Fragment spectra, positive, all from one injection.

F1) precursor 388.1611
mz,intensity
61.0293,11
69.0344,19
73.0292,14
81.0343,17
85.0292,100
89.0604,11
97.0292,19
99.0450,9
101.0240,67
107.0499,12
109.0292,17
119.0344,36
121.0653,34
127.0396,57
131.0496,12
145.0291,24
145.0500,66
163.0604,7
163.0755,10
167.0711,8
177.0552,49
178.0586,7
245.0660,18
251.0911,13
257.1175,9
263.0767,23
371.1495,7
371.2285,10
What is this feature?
Ion C17H26NO9+, likely [M+NH4]+ of C17H22O9; structure open. Estimated probability 0.74. tR 652 s.
Peak formulas, by exact mass: 263.0767 = C10H15O8+ (loss of C7H11NO); 245.0660 = C10H13O7+ (loss of C7H13NO2); 177.0552 = C10H9O3+; 167.0711 = C9H11O3+; 163.0755 = C10H11O2+; 163.0604 = C6H11O5+; 145.0500 = C6H9O4+; 145.0291 = C9H5O2+; 131.0496 = C9H7O+; 127.0396 = C6H7O3+; 121.0653 = C8H9O+; 119.0344 = C4H7O4+; 109.0292 = C6H5O2+; 107.0499 = C7H7O+; 101.0240 = C4H5O3+; 99.0450 = C5H7O2+; 97.0292 = C5H5O2+; 89.0604 = C4H9O2+; 85.0292 = C4H5O2+; 81.0343 = C5H5O+; 73.0292 = C3H5O2+; 69.0344 = C4H5O+; 61.0293 = C2H5O2+

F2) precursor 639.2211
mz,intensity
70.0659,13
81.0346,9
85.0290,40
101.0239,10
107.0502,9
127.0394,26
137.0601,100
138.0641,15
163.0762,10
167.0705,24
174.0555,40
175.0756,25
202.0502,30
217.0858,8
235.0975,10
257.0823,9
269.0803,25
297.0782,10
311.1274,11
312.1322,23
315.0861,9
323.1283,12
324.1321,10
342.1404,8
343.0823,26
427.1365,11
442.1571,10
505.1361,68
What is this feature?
Small ions: 127.0394 C6H7O3+, 107.0502 C7H7O+, 101.0239 C4H5O3+, 85.0290 C4H5O2+, 70.0659 C4H8N+. tR 650 s.

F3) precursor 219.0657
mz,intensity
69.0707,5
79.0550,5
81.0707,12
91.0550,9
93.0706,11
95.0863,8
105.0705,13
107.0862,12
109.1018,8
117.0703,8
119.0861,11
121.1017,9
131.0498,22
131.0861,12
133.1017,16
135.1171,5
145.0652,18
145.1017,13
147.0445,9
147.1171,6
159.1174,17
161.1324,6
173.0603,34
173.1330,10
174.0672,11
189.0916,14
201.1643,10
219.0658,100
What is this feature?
Ion C12H11O4+, likely [M+H]+ of C12H10O4; structure open. tR 651 s.

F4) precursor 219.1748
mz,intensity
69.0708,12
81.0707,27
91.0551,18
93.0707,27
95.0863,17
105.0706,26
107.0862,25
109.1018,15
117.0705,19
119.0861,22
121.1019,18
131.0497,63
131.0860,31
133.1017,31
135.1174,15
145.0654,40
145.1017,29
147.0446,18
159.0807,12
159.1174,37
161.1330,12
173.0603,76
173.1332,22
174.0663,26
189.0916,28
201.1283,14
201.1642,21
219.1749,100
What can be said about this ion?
Ion formula C15H23O+; adduct and structure open. Estimated probability 1.00. tR 651 s.
Peak formulas, by exact mass: 219.1749 = C15H23O+ (precursor); 201.1642 = C15H21+ (loss of H2O); 173.1332 = C13H17+ (loss of C2H6O); 161.1330 = C12H17+ (loss of C3H6O); 159.1174 = C12H15+ (loss of C3H8O); 145.1017 = C11H13+ (loss of C4H10O); 135.1174 = C10H15+ (loss of C5H8O); 133.1017 = C10H13+ (loss of C5H10O); 131.0860 = C10H11+ (loss of C5H12O); 121.1019 = C9H13+ (loss of C6H10O); 119.0861 = C9H11+ (loss of C6H12O); 117.0705 = C9H9+ (loss of C6H14O); 109.1018 = C8H13+ (loss of C7H10O); 107.0862 = C8H11+ (loss of C7H12O); 105.0706 = C8H9+ (loss of C7H14O); 95.0863 = C7H11+ (loss of C8H12O); 93.0707 = C7H9+ (loss of C8H14O); 91.0551 = C7H7+ (loss of C8H16O); 81.0707 = C6H9+ (loss of C9H14O); 69.0708 = C5H9+ (loss of C10H14O)

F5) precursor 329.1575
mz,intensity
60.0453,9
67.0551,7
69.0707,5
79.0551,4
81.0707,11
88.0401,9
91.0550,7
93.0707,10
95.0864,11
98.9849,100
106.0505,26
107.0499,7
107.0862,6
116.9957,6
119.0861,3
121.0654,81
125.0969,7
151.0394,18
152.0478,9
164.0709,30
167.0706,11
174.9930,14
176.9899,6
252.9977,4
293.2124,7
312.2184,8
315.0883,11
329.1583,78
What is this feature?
Best ion formula, uncertain: C14H26NaO7+. Estimated probability 0.65. tR 649 s.
Peak formulas, by exact mass: 329.1583 = C14H26NaO7+ (precursor); 167.0706 = C9H11O3+ (loss of C5H15NaO4); 151.0394 = C8H7O3+ (loss of C6H19NaO4); 125.0969 = C8H13O+; 121.0654 = C8H9O+; 107.0862 = C8H11+; 107.0499 = C7H7O+; 95.0864 = C7H11+; 93.0707 = C7H9+; 91.0550 = C7H7+; 81.0707 = C6H9+; 69.0707 = C5H9+; 67.0551 = C5H7+

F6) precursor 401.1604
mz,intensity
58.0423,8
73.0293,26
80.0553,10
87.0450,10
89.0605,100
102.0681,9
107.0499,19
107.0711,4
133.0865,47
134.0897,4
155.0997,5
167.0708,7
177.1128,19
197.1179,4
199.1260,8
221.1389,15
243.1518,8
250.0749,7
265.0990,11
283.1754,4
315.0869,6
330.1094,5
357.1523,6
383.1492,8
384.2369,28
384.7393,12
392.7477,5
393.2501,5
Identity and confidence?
Ion C22H25O7+, likely [M+H]+ of C22H24O7; structure open. Estimated probability 0.72. tR 654 s.
Peak formulas, by exact mass: 197.1179 = C11H17O3+; 177.1128 = C8H17O4+; 167.0708 = C9H11O3+; 133.0865 = C6H13O3+; 107.0499 = C7H7O+; 89.0605 = C4H9O2+; 87.0450 = C4H7O2+; 73.0293 = C3H5O2+

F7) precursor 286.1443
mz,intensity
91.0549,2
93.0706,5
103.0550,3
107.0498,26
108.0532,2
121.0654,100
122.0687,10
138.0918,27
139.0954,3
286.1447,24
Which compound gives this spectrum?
[M+H]+ of C17H19NO3, probably 3-(4-hydroxyphenyl)-N-[2-(4-hydroxyphenyl)ethyl]propanamide, O=C(CCc1ccc(O)cc1)NCCc1ccc(O)cc1. Class: Phenols. Estimated probability 0.72. tR 648 s.
Peak formulas, by exact mass: 286.1447 = C17H20NO3+ (precursor); 138.0918 = C8H12NO+ (loss of C9H8O2); 121.0654 = C8H9O+ (loss of C9H11NO2); 107.0498 = C7H7O+ hydroxybenzyl; 93.0706 = C7H9+ (loss of C10H11NO3)
Candidates for C17H19NO3 [M+H]+, with the chance of each: 3-(4-hydroxyphenyl)-N-[2-(4-hydroxyphenyl)ethyl]propanamide, O=C(CCc1ccc(O)cc1)NCCc1ccc(O)cc1: 0.72; none of these: 0.28

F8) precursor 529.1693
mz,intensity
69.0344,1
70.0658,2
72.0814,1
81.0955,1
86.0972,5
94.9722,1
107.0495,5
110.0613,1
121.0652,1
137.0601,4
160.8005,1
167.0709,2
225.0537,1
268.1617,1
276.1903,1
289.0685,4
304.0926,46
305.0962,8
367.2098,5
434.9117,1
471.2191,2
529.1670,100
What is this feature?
Small ions: 107.0495 C7H7O+, 86.0972 C5H12N+. tR 650 s.

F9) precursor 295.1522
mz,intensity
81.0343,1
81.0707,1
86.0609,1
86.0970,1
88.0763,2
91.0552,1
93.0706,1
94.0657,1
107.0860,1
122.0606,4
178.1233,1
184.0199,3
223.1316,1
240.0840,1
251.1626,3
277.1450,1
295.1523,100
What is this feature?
Mass differences fit CO2 to 251.1626. Small ions: 122.0606 C7H8NO+, 107.0860 C8H11+, 94.0657 C6H8N+, 93.0706 C7H9+, 88.0763 C4H10NO+, 86.0970 C5H12N+, 86.0609 C4H8NO+, 81.0707 C6H9+, 81.0343 C5H5O+. tR 654 s.

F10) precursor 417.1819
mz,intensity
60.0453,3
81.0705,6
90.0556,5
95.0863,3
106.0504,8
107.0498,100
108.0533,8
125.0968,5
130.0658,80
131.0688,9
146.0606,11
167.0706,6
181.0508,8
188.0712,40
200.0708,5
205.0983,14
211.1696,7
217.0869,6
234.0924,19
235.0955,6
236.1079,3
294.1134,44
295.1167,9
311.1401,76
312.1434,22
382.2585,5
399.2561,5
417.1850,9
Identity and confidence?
Ion C25H25N2O4+, likely [M+H]+ of C25H24N2O4; structure open. This scan alone may not settle the call. Estimated probability 0.90. tR 652 s.
Peak formulas, by exact mass: 417.1850 = C25H25N2O4+ (precursor); 311.1401 = C18H19N2O3+ (loss of C7H6O); 294.1134 = C18H16NO3+ (loss of C7H9NO); 234.0924 = C16H12NO+ (loss of C9H13NO3); 217.0869 = C13H13O3+; 205.0983 = C11H13N2O2+; 200.0708 = C12H10NO2+; 188.0712 = C11H10NO2+; 181.0508 = C9H9O4+; 167.0706 = C9H11O3+; 146.0606 = C9H8NO+; 130.0658 = C9H8N+; 125.0968 = C8H13O+; 107.0498 = C7H7O+; 106.0504 = C3H8NO3+; 90.0556 = C3H8NO2+; 81.0705 = C6H9+

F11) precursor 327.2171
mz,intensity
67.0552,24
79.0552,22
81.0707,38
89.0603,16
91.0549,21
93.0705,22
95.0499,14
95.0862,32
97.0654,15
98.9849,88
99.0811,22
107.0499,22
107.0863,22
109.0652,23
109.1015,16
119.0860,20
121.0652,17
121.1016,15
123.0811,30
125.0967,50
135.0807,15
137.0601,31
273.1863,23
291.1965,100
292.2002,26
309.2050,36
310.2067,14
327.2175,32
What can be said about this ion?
Ion C18H31O5+, likely [M+H]+ of C18H30O5; structure open. Estimated probability 0.86. tR 653 s.
Peak formulas, by exact mass: 327.2175 = C18H31O5+ (precursor); 291.1965 = C18H27O3+ (loss of 2 H2O); 273.1863 = C18H25O2+ (loss of 3 H2O); 137.0601 = C8H9O2+ (loss of C10H22O3); 135.0807 = C9H11O+ (loss of C9H20O4); 125.0967 = C8H13O+; 123.0811 = C8H11O+; 121.1016 = C9H13+; 121.0652 = C8H9O+; 119.0860 = C9H11+; 109.1015 = C8H13+; 109.0652 = C7H9O+; 107.0863 = C8H11+; 107.0499 = C7H7O+; 99.0811 = C6H11O+; 97.0654 = C6H9O+; 95.0862 = C7H11+; 95.0499 = C6H7O+; 93.0705 = C7H9+; 91.0549 = C7H7+; 81.0707 = C6H9+; 79.0552 = C6H7+; 67.0552 = C5H7+

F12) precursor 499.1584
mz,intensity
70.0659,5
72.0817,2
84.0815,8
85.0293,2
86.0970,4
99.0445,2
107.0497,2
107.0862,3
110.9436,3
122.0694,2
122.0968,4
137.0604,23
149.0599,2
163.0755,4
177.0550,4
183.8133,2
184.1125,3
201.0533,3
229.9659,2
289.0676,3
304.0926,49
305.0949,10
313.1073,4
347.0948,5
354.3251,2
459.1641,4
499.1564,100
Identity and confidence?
Small ions: 137.0604 C8H9O2+, 122.0968 C8H12N+, 107.0862 C8H11+, 86.0970 C5H12N+, 84.0815 C5H10N+, 70.0659 C4H8N+. tR 653 s.

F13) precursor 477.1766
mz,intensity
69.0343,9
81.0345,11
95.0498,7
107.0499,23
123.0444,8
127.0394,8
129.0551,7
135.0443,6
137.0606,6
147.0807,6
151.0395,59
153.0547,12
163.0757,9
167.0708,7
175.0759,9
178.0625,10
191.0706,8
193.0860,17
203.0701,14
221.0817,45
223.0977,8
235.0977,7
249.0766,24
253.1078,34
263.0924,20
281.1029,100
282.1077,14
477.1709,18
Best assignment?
Best ion formula, uncertain: C24H29O10+. Estimated probability 0.79. tR 652 s.
Peak formulas, by exact mass: 281.1029 = C14H17O6+ (loss of C10H12O4); 263.0924 = C14H15O5+; 253.1078 = C13H17O5+; 249.0766 = C13H13O5+; 235.0977 = C13H15O4+; 223.0977 = C12H15O4+; 221.0817 = C12H13O4+; 193.0860 = C11H13O3+; 191.0706 = C11H11O3+; 178.0625 = C10H10O3+•; 175.0759 = C11H11O2+; 167.0708 = C9H11O3+; 163.0757 = C10H11O2+; 153.0547 = C8H9O3+; 151.0395 = C8H7O3+; 147.0807 = C10H11O+; 137.0606 = C8H9O2+; 135.0443 = C8H7O2+; 129.0551 = C6H9O3+; 127.0394 = C6H7O3+; 123.0444 = C7H7O2+; 107.0499 = C7H7O+; 95.0498 = C6H7O+; 81.0345 = C5H5O+; 69.0343 = C4H5O+

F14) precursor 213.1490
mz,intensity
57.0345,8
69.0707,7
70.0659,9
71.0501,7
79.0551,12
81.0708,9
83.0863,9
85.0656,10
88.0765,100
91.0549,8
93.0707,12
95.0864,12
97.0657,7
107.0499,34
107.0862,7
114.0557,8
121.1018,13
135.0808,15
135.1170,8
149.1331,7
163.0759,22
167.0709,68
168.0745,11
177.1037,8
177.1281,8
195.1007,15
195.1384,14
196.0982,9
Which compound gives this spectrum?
Ion formula C12H21O3+; adduct and structure open. Much of the strong signal is not assigned to this ion. tR 650 s.

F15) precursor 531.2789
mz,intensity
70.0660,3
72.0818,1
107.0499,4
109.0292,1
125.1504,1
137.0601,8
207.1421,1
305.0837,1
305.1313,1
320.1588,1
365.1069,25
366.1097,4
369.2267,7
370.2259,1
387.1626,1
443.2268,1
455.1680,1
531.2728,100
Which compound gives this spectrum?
Mass differences fit C6H10O5 to 369.2267. Small ions: 107.0499 C7H7O+, 70.0660 C4H8N+. tR 653 s.

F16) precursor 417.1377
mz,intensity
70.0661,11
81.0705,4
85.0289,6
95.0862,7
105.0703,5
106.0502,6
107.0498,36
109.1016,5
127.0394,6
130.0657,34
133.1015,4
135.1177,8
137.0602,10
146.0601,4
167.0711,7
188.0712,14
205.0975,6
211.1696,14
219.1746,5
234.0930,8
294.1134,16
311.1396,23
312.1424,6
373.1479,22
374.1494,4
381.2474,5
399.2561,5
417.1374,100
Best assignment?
Mass differences fit CO2 to 373.1479. Small ions: 167.0711 C9H11O3+, 135.1177 C10H15+, 133.1015 C10H13+, 130.0657 C9H8N+, 127.0394 C6H7O3+, 109.1016 C8H13+, 107.0498 C7H7O+, 106.0502 C3H8NO3+, 105.0703 C8H9+, 95.0862 C7H11+, 85.0289 C4H5O2+, 81.0705 C6H9+. tR 648 s.

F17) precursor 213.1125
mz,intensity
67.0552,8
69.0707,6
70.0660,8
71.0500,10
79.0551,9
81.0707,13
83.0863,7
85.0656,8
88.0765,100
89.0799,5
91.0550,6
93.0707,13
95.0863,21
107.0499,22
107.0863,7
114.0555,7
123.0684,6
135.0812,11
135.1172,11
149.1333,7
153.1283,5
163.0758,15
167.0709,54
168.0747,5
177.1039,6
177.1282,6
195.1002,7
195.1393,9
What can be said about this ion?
Ion C11H17O4+, likely [M+H]+ of C11H16O4; structure open. Estimated probability 0.99. tR 653 s.
Peak formulas, by exact mass: 167.0709 = C9H11O3+ (loss of C2H6O); 163.0758 = C10H11O2+ (loss of CH6O2); 135.1172 = C10H15+ (loss of CH2O4); 135.0812 = C9H11O+ (loss of C2H6O3); 107.0863 = C8H11+ (loss of C3H6O4); 107.0499 = C7H7O+ (loss of C4H10O3); 95.0863 = C7H11+ (loss of C4H6O4); 93.0707 = C7H9+ (loss of C4H8O4); 91.0550 = C7H7+ (loss of C4H10O4); 85.0656 = C5H9O+ (loss of C6H8O3); 83.0863 = C6H11+ (loss of C5H6O4); 81.0707 = C6H9+ (loss of C5H8O4); 79.0551 = C6H7+ (loss of C5H10O4); 71.0500 = C4H7O+ (loss of C7H10O3); 69.0707 = C5H9+ (loss of C6H8O4); 67.0552 = C5H7+ (loss of C6H10O4)

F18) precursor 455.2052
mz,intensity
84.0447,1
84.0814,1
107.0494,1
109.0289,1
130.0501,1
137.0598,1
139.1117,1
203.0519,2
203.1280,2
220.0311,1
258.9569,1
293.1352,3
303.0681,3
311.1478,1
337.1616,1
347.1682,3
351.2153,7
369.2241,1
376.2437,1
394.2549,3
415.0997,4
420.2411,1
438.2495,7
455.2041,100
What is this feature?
Small ions: 130.0501 C5H8NO3+, 109.0289 C6H5O2+, 107.0494 C7H7O+, 84.0814 C5H10N+, 84.0447 C4H6NO+. tR 654 s.

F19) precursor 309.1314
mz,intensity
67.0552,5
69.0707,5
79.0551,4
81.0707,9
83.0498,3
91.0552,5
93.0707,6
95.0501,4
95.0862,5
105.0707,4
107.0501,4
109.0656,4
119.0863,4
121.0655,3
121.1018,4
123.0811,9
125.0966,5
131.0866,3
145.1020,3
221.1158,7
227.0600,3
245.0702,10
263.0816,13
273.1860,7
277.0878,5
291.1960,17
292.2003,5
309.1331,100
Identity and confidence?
Ion C14H22NaO6+, likely [M+Na]+ of C14H22O6; structure open. Estimated probability 0.77. tR 649 s.
Peak formulas, by exact mass: 309.1331 = C14H22NaO6+ (precursor); 221.1158 = C11H18NaO3+ (loss of C3H4O3); 145.1020 = C11H13+ (loss of C3H9NaO6); 131.0866 = C10H11+ (loss of C4H11NaO6); 125.0966 = C8H13O+ (loss of C6H9NaO5); 123.0811 = C8H11O+ (loss of C6H11NaO5); 121.1018 = C9H13+ (loss of C5H9NaO6); 121.0655 = C8H9O+ (loss of C6H13NaO5); 119.0863 = C9H11+ (loss of C5H11NaO6); 109.0656 = C7H9O+; 107.0501 = C7H7O+; 105.0707 = C8H9+; 95.0862 = C7H11+; 95.0501 = C6H7O+; 93.0707 = C7H9+; 91.0552 = C7H7+; 83.0498 = C5H7O+; 81.0707 = C6H9+; 79.0551 = C6H7+; 69.0707 = C5H9+; 67.0552 = C5H7+

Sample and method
Species: Cyrtopodium glutiniferum
Instrument: Q Exactive Plus
Preparation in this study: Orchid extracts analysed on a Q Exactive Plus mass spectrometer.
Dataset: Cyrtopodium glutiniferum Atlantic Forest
